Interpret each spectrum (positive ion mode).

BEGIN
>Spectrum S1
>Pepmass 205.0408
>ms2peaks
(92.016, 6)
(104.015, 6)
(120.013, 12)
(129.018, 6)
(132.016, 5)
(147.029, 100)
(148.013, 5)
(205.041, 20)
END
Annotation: Fragments with one fitting formula: 129.018 C5H5O4+. No formula scored well. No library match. Elutes at 2.3 min.

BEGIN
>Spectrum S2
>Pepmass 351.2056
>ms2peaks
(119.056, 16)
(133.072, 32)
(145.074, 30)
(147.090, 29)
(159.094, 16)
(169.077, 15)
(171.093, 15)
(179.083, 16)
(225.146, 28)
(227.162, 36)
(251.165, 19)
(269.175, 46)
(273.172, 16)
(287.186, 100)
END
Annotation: No formula scored well. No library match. Elutes at 3.6 min.

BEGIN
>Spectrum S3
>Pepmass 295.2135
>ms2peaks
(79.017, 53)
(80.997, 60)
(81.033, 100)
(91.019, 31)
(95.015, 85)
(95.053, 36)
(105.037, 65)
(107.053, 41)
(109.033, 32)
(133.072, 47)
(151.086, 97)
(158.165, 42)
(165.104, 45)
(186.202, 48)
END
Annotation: Fragments with one fitting formula: 158.165 C8H20N3+. No formula scored well. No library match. Elutes at 5.3 min.

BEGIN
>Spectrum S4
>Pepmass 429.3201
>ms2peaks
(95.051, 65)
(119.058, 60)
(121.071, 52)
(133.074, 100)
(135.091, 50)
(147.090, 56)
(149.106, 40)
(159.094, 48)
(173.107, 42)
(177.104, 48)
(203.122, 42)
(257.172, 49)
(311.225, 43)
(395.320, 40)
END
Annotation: Fragments with one fitting formula: 173.107 C11H13N2+. No formula scored well. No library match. Elutes at 5.5 min.

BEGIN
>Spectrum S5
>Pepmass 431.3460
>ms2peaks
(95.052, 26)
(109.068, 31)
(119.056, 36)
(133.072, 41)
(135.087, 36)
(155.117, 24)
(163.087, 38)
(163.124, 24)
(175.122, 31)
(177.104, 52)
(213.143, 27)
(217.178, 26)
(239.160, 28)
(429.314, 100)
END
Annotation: No formula scored well. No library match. Elutes at 5.6 min.

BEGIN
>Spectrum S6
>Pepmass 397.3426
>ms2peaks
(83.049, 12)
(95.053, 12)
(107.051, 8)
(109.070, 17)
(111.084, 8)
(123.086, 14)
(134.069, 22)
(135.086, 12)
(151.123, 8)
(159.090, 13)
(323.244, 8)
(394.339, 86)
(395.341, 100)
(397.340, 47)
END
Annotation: Fragments with one fitting formula: 151.123 C9H15N2+, 83.049 C5H7O+. No formula scored well. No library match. Elutes at 7.2 min.

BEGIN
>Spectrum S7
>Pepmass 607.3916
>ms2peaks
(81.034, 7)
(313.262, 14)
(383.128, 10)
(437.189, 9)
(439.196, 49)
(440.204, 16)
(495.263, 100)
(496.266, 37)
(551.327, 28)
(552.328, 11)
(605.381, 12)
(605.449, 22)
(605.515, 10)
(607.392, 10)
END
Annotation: Precursor loses C4H8 to 551.327. Fragments with one fitting formula: 81.034 C5H5O+. No formula scored well. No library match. Elutes at 7.8 min.

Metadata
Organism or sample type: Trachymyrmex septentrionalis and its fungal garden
MS platform: impact HD
Study design: Extracts of Trachymyrmex septentrionalis fungus gardens were collected on sampling trips in New Jersey (2017) and North Carolina (2019) and profiled by LC-MS/MS. The design is observational, comparing sampling region and garden chamber, with blanks, QC and standards included.
Extract: dichloromethane:methanol 2:1
Latitude and longitude as deposited: 34.58 N, 78.45 W
Material: fungus garden
Data set: Trachymyrmex septentrionalis fungus gardens - NJ2017-NC2019
